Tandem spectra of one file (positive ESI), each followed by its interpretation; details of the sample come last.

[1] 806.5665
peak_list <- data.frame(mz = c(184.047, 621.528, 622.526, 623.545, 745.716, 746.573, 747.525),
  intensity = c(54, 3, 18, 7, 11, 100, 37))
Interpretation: Best ion formula, uncertain: C46H81NO8P+. This scan alone may not settle the call. Elutes at 17.9 min.

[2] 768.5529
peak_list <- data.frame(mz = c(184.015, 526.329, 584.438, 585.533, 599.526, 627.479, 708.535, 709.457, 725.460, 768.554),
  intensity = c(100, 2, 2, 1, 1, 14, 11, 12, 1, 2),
  ion = c("C7H7NO3P+", NA, NA, NA, NA, NA, NA, NA, NA, "C43H79NO8P+ (precursor)"))
Interpretation: Best ion formula, uncertain: C43H79NO8P+. Elutes at 17.9 min.

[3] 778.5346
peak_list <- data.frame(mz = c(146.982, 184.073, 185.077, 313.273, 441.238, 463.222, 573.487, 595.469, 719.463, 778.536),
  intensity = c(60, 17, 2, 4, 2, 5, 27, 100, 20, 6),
  ion = c("C2H5NaO4P+", NA, NA, NA, NA, "C23H37NaO6P+", "C37H65O4+", NA, "C39H69NaO8P+ (C3H9N lost)", "C42H78NNaO8P+ (precursor)"))
Interpretation: Best ion formula, uncertain: C42H78NNaO8P+. Likely class: Glycerophospholipids. Elutes at 18.1 min.

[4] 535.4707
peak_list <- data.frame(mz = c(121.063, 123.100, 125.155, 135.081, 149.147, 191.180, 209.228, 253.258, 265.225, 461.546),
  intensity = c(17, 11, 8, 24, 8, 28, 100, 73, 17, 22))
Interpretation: Ion formula C34H63O4+; adduct and structure open. This scan alone may not settle the call. Elutes at 18.1 min.

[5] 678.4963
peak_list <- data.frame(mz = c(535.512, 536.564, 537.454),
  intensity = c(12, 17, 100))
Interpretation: Likely inorganic or metal-containing ion. This scan alone may not settle the call. Elutes at 18.2 min.

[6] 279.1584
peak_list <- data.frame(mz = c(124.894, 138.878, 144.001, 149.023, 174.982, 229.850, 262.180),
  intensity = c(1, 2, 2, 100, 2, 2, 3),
  ion = c(NA, NA, NA, "C8H5O3+", NA, NA, NA))
Interpretation: Likely formula C16H22O4 ([M+H]+, ion C16H23O4+). Elutes at 18.2 min.
Candidates for C16H22O4 [M+H]+, with the chance of each: Dibutyl phthalate, CCCCOC(=O)c1ccccc1C(=O)OCCCC, p=0.29; Diisobutyl phthalate, CC(C)COC(=O)c1ccccc1C(=O)OCC(C)C, p=0.08; Octyl hydrogen phthalate, CCCCCCCCOC(=O)c1ccccc1C(=O)O, p=0.05; MEHP, CCCCC(CC)COC(=O)c1ccccc1C(=O)O, p=0.05; something else, p=0.53

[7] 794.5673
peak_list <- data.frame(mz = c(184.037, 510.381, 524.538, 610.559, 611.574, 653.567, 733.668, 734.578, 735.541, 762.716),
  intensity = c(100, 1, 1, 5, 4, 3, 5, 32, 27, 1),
  ion = c("C4H11NO5P+", NA, NA, NA, NA, NA, NA, NA, NA, NA))
Interpretation: Likely formula C45H80NO8P ([M+H]+, ion C45H81NO8P+). Elutes at 18.2 min.

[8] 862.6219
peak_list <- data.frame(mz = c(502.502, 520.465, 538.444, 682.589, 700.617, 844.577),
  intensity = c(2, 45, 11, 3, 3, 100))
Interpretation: Best ion formula, uncertain: C46H88NO13+. This scan alone may not settle the call. Some main peaks are unassigned, so the spectrum may be mixed. Elutes at 18.4 min.

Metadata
Instrument: LTQ Velos ETD
Sample: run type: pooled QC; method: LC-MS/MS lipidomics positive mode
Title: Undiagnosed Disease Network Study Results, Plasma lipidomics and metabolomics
